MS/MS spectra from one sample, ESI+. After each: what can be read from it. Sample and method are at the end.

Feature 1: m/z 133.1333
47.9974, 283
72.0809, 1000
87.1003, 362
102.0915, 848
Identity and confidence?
Likely formula C6H16N2O ([M+H]+, ion C6H17N2O+). Likely class: Organonitrogen compounds. Estimated probability 0.85. It comes off at 594 s. Collision energy 50.
Peaks: 72.0809 C4H10N+ (C2H7NO lost) | 102.0915 C5H12NO+ (CH5N lost)

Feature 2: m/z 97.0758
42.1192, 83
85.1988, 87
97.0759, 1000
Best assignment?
Composition C5H9N2+; not identified further. This scan alone may not settle the call. It comes off at 594 s. Collision energy 50.

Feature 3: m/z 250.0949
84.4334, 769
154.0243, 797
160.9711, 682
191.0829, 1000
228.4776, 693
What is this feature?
Composition C10H17KN3O2+; not identified further. This ion alone may not settle the call. Some main peaks are unassigned, so the spectrum may be mixed. It comes off at 594 s. Collision energy 50.

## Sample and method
Species: Homo sapiens (uninfected)
Acquired on: Thermo Orbitrap Exploris 240
Sample metadata: material: red blood cells; treatment: vehicle (DMSO); health: uninfected; time: 12 h; chromatography: HILIC; Atlantis Premier BEH Z-HILIC (100 x 2.1mm, 1.7um)
Project: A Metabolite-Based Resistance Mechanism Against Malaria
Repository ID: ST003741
